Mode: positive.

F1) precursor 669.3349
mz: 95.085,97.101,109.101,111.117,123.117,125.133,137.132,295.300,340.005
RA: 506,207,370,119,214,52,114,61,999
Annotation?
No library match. Formula: undetermined. Fragments with one fitting formula: 137.132 C10H17+, 125.133 C9H17+, 123.117 C9H15+, 111.117 C8H15+, 109.101 C8H13+, 97.101 C7H13+, 95.085 C7H11+. Observed at 56.3 min.

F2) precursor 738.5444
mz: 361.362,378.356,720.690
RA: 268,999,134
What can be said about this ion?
Ion formula C42H77NO7P+; adduct and structure open. This scan alone may not settle the call. Much of the strong signal is not assigned to this ion. Observed at 57.2 min.

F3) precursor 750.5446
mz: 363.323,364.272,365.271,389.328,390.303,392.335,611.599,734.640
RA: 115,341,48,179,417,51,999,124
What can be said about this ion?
Likely the lipid PE 38:4 (C43H78NO8P, [M+H-H2O]+). (p = 0.73). Observed at 57.6 min.
Peak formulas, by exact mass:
  611.599 C42H77NO+•

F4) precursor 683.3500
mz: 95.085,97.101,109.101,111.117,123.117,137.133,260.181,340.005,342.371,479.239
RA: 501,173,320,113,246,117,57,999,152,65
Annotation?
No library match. Formula: undetermined. Fragments with one fitting formula: 137.133 C10H17+, 123.117 C9H15+, 111.117 C8H15+, 109.101 C8H13+, 97.101 C7H13+, 95.085 C7H11+. Observed at 57.8 min.

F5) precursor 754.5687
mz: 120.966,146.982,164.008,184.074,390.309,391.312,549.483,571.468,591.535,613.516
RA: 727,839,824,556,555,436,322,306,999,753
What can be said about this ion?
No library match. Formula: undetermined. Observed at 57.9 min.

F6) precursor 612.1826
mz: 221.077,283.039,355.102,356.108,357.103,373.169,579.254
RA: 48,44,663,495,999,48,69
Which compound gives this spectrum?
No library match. Candidate ion formulas, none certain: C29H30N3O12+ (88% of fragment height). Observed at 58.5 min.

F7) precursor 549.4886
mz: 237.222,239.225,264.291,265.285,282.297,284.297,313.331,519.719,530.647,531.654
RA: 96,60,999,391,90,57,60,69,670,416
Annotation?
Ion formula C35H65O4+; adduct and structure open. This scan alone may not settle the call. Much of the strong signal is not assigned to this ion. Observed at 58.5 min.

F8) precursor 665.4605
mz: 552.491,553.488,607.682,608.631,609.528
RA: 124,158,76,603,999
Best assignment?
Best ion formula, uncertain: C42H64O4P+. The selected precursor is its M+2 isotope peak. Observed at 58.5 min.

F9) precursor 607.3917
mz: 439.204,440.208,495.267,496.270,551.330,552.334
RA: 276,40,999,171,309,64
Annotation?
Likely formula C38H55O4P ([M+H]+, ion C38H56O4P+). Likely class: Organic phosphoric acids and derivatives. (p = 0.85). Observed at 58.6 min.
Peak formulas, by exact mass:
  439.204 C26H32O4P+ loss of C12H24
  495.267 C30H40O4P+ loss of C8H16
  551.330 C34H48O4P+ loss of C4H8
Candidates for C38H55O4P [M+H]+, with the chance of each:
  CC(C)(C)c1ccc(OP(=O)(Oc2ccc(C(C)(C)C)cc2C(C)(C)C)Oc2ccc(C(C)(C)C)cc2C(C)(C)C)cc1 (in silico): 0.20
  other: 0.80

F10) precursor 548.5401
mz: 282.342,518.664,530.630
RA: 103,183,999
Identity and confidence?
Ion formula C36H70NO2+; adduct and structure open. This scan alone may not settle the call. Much of the strong signal is not assigned to this ion. Observed at 58.7 min.

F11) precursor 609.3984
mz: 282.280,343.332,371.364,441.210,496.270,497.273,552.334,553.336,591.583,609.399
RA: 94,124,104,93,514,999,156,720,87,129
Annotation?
Best ion formula, uncertain: C38H56O4P+. The selected precursor is its M+2 isotope peak. Observed at 58.7 min.

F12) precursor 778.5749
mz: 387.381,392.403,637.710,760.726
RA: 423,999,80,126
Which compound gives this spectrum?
Ion formula C45H81NO7P+; adduct and structure open. Likely class: Glycerophospholipids. This scan alone may not settle the call. (p = 0.98). Observed at 58.9 min.

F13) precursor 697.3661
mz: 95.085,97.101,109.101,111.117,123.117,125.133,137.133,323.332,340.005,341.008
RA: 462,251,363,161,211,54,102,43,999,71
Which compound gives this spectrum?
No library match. Formula: undetermined. Fragments with one fitting formula: 137.133 C10H17+, 125.133 C9H17+, 123.117 C9H15+, 111.117 C8H15+, 109.101 C8H13+, 97.101 C7H13+, 95.085 C7H11+. Observed at 59.1 min.

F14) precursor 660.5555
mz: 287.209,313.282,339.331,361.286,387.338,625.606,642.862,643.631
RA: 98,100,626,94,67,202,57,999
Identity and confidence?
Ion formula C41H74NO5+; adduct and structure open. This scan alone may not settle the call. Much of the strong signal is not assigned to this ion. Observed at 59.1 min.

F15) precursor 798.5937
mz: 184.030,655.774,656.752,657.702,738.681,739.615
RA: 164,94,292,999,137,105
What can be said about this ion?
Best ion formula, uncertain: C45H83NO8P+. The selected precursor is its M+2 isotope peak. Observed at 59.2 min.

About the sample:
Sample origin: Homo sapiens
Instrument: LTQ Orbitrap Velos
Study design: Primary human lung fibroblasts were infected with recombinant MERS coronavirus (icMERS-CoV) or mock-infected, and cells were collected over a 0 to 48 h time course for lipidomics. The design compares infected with time-matched mock cells, with five replicates per condition.
Treatment: mock infection (no virus)
Method: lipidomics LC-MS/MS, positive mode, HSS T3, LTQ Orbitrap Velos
Time: 36 h
Material: primary lung fibroblasts
Data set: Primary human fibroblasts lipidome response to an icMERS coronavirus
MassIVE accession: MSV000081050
